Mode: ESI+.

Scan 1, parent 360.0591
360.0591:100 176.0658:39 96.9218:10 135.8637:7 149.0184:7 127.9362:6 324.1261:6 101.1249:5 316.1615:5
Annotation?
No formula scored well. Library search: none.

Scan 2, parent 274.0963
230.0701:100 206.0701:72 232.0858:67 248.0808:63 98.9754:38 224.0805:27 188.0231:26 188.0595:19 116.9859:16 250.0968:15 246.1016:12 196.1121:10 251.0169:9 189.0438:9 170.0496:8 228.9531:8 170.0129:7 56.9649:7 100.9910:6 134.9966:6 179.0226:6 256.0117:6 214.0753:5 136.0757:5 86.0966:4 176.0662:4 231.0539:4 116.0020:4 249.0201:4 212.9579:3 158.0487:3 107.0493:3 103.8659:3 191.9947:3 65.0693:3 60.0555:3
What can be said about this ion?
Probably not a sample metabolite as such: calcium adduct ion, CaC10H20NO5+.

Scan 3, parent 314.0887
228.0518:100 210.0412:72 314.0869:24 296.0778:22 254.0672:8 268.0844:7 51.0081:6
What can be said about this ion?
Neutral losses: H2O to 296.0778. No formula scored well. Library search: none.

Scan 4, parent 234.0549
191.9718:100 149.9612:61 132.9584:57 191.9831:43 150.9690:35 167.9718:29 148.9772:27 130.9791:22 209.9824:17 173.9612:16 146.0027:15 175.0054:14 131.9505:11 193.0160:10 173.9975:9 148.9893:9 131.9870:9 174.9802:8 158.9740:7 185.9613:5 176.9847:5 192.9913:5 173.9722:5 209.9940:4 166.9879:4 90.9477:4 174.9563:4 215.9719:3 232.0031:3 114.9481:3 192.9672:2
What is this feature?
Probably not a sample metabolite as such: iron adduct ion, FeC8H18O4+.

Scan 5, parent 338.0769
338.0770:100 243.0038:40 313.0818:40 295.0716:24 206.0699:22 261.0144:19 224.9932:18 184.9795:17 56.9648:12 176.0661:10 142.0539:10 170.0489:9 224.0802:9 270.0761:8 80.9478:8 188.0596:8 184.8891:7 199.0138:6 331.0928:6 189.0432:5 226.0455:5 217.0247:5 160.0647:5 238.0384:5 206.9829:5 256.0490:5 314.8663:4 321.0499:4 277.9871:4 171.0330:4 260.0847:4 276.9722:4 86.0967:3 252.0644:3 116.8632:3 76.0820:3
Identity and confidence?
Neutral losses: NH3 to 321.0499, HNCO to 295.0716. Fragments with one fitting formula: 86.0967 C5H12N+. No formula scored well. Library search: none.

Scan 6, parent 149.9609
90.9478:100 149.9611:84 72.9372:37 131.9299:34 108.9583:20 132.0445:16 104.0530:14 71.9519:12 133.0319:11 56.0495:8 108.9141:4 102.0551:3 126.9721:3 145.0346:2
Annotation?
Reads as inorganic or metal-containing ion.

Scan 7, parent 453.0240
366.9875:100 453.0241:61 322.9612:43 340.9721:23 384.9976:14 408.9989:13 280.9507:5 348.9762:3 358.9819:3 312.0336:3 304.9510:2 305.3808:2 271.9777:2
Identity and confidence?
Reads as inorganic or metal-containing ion.

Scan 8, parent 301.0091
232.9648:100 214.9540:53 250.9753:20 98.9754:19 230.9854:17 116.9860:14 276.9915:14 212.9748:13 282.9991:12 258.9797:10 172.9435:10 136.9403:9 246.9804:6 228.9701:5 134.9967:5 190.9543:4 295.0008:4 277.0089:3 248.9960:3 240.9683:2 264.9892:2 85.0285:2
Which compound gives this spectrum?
Reads as inorganic or metal-containing ion.

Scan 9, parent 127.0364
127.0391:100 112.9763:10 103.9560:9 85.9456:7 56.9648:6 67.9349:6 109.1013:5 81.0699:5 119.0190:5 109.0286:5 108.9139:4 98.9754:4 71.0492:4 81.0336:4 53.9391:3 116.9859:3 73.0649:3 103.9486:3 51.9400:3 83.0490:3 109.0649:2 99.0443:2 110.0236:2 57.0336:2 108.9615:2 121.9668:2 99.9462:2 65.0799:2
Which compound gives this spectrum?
Fragments with one fitting formula: 71.0492 C4H7O+, 57.0336 C3H5O+. No formula scored well. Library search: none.

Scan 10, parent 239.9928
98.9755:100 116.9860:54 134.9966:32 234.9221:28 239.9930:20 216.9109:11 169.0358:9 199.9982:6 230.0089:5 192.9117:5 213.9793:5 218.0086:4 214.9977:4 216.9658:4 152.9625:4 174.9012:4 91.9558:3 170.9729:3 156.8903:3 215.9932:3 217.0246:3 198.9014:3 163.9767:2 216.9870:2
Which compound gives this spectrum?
Reads as inorganic or metal-containing ion.

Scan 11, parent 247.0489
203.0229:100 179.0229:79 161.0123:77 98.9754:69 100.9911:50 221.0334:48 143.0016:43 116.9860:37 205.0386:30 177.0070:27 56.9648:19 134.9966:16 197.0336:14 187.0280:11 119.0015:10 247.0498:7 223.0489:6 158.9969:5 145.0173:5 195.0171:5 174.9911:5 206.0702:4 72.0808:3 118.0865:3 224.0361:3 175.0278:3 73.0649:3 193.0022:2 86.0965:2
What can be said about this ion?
Probably not a sample metabolite as such: calcium adduct ion, CaC8H15O6+.

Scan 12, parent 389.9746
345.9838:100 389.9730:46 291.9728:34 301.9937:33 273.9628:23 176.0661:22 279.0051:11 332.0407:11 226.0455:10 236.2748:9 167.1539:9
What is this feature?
Reads as inorganic or metal-containing ion.

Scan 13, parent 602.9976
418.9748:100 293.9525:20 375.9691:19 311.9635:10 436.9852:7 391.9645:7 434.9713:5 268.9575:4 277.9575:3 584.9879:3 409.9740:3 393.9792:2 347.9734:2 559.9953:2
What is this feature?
Reads as inorganic or metal-containing ion.

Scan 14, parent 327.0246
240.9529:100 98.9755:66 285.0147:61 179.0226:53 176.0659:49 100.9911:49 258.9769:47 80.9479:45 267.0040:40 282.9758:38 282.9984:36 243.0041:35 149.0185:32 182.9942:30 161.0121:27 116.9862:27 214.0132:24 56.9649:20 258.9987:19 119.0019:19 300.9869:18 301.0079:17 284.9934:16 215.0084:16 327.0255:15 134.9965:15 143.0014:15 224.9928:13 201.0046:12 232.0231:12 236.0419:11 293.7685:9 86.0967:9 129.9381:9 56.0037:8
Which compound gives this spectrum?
Neutral losses: C2H2O to 285.0147, C2H4O2 to 267.0040. Fragments with one fitting formula: 86.0967 C5H12N+. No formula scored well. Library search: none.

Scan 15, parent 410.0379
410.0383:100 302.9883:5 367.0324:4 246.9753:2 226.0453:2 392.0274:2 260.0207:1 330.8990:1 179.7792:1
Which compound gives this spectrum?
Neutral losses: H2O to 392.0274, HNCO to 367.0324. No formula scored well. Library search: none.

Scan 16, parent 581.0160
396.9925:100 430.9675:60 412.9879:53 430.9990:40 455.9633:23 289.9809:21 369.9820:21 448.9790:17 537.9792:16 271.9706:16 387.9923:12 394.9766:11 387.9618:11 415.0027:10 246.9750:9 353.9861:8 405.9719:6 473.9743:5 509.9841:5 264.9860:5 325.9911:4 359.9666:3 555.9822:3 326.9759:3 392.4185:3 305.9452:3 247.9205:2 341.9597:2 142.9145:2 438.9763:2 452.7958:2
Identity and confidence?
Reads as inorganic or metal-containing ion.
